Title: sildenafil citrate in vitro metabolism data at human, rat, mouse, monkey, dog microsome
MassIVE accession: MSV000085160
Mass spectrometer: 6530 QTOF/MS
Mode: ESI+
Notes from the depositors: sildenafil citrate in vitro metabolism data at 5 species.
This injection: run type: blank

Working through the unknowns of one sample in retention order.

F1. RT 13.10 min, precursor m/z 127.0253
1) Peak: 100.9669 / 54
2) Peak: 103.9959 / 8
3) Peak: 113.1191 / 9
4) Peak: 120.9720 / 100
Reads as inorganic or metal-containing ion. Estimated probability 0.65.

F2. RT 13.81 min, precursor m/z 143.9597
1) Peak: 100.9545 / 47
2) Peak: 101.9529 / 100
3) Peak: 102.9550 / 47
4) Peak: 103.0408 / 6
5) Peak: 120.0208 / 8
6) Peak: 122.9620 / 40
Reads as inorganic or metal-containing ion. Estimated probability 0.65.

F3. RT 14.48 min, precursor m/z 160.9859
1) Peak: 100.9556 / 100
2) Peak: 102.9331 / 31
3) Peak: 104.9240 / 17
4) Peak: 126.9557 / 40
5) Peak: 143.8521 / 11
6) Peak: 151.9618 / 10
Reads as inorganic or metal-containing ion. Estimated probability 0.65.

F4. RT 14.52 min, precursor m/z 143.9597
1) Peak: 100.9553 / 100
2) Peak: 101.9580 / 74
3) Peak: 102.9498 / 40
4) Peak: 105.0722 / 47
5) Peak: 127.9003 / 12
Reads as inorganic or metal-containing ion. Estimated probability 0.65.

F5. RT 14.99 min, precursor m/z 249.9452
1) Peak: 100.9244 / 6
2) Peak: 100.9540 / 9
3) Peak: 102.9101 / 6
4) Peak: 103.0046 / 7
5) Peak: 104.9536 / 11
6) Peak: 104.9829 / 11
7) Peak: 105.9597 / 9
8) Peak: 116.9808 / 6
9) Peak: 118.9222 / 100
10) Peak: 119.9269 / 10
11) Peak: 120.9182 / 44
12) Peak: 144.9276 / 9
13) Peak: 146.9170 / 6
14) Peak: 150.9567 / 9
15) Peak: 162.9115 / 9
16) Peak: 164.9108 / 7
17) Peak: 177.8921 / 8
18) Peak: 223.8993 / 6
Reads as inorganic or metal-containing ion. Estimated probability 0.65.

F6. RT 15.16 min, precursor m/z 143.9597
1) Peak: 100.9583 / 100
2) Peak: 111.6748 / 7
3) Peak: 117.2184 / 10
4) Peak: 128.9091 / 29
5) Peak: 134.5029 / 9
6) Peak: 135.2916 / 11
Reads as inorganic or metal-containing ion. A better scan would help confirm this. Estimated probability 0.78.

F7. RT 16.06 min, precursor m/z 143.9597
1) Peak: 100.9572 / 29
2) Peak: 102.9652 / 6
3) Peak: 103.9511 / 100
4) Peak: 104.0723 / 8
Reads as inorganic or metal-containing ion. Estimated probability 0.65.

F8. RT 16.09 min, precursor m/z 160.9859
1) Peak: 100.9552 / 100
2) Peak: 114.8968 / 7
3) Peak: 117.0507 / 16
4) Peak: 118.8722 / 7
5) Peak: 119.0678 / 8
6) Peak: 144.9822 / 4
Reads as inorganic or metal-containing ion. Estimated probability 0.65.

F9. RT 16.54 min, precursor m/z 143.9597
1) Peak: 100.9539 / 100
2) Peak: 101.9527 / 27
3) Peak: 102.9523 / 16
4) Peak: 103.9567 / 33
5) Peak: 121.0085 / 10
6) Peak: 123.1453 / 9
Reads as inorganic or metal-containing ion. Estimated probability 0.80.

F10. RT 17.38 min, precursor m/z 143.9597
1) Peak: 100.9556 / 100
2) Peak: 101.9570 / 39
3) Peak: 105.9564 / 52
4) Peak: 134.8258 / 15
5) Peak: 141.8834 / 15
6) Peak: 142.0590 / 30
Reads as inorganic or metal-containing ion. Estimated probability 0.80.

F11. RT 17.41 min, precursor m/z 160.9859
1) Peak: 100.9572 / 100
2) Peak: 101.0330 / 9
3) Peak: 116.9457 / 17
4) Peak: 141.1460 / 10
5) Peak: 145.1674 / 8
Reads as inorganic or metal-containing ion. Estimated probability 0.65.

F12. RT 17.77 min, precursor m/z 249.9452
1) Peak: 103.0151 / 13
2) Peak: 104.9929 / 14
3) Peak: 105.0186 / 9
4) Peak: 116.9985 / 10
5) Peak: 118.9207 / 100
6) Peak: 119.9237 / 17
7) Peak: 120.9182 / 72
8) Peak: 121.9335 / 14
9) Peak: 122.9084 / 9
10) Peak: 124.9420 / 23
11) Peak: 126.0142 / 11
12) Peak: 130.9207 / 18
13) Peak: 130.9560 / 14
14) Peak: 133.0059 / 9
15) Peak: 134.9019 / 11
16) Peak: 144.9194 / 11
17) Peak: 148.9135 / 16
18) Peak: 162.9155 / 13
Reads as inorganic or metal-containing ion. Estimated probability 0.65.

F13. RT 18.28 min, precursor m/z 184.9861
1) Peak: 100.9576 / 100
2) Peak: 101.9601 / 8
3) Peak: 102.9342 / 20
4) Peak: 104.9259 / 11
Reads as inorganic or metal-containing ion. Estimated probability 0.80.

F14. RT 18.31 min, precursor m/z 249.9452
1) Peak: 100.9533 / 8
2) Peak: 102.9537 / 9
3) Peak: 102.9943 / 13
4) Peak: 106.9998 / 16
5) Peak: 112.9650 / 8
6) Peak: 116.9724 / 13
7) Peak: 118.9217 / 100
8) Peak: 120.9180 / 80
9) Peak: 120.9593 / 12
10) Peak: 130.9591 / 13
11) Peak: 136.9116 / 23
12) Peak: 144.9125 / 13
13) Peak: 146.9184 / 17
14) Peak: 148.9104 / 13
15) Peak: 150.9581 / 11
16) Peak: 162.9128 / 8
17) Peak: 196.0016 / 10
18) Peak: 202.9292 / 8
Reads as inorganic or metal-containing ion. Estimated probability 0.65.

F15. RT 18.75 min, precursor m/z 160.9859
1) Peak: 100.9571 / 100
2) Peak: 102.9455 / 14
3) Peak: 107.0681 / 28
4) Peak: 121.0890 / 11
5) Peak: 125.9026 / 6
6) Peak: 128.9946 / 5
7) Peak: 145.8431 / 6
Reads as inorganic or metal-containing ion. Estimated probability 0.65.

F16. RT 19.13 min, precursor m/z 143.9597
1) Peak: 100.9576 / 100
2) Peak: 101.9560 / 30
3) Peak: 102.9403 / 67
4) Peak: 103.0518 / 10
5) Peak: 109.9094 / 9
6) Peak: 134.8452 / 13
Reads as inorganic or metal-containing ion. Estimated probability 0.65.

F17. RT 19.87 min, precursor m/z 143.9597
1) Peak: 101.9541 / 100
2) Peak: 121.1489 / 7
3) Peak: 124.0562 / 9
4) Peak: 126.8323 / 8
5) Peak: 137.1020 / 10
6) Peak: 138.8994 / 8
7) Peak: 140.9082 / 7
Reads as inorganic or metal-containing ion. Estimated probability 0.65.

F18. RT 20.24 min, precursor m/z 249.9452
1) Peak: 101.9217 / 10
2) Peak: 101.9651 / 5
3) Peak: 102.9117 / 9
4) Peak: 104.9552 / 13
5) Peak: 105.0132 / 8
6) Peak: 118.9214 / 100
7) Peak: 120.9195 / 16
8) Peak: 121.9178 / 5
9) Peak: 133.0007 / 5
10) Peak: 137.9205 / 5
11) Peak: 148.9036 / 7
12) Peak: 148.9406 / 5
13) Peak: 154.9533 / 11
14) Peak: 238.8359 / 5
Reads as inorganic or metal-containing ion. Estimated probability 0.65.

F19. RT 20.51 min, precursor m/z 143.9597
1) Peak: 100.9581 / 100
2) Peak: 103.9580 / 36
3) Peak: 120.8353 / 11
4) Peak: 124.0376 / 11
Reads as inorganic or metal-containing ion. Estimated probability 0.65.

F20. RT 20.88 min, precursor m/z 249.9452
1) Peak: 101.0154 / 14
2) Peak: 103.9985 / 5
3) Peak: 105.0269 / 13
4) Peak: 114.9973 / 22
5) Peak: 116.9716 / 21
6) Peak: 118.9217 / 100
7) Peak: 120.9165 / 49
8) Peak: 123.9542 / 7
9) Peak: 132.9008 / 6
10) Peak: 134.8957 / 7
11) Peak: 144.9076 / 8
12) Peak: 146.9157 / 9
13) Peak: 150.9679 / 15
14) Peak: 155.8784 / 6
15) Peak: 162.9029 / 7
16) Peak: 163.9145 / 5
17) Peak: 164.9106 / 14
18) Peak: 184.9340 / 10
Reads as inorganic or metal-containing ion. Estimated probability 0.65.

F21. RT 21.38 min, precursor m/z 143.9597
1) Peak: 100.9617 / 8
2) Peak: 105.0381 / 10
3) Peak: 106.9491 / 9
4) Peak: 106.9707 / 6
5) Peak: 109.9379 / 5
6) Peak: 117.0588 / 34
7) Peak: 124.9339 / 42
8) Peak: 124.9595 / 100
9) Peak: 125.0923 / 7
Reads as inorganic or metal-containing ion. Estimated probability 0.65.

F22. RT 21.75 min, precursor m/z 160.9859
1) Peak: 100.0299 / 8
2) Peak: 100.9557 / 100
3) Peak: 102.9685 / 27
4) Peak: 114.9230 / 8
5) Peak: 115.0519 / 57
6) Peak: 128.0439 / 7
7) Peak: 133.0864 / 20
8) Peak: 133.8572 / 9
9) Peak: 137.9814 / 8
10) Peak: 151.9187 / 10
Reads as inorganic or metal-containing ion. Estimated probability 0.65.

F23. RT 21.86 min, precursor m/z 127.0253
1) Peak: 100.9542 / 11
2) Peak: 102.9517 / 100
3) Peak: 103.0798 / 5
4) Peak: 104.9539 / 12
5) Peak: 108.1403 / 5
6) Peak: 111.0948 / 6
Reads as inorganic or metal-containing ion. Estimated probability 0.65.

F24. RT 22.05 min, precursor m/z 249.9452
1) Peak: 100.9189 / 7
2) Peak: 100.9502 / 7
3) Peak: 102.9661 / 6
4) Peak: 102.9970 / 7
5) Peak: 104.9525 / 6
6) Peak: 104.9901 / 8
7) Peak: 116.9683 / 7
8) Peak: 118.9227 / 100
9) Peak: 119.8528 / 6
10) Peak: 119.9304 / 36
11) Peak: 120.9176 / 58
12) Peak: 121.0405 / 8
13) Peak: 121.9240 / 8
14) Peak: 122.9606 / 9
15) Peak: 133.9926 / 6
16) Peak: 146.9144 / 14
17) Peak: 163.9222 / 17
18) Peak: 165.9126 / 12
Reads as inorganic or metal-containing ion. Estimated probability 0.65.

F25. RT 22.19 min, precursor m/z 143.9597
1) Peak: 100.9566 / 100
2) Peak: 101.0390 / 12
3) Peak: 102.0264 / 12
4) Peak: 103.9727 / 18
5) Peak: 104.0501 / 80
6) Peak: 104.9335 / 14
No formula scored well. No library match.
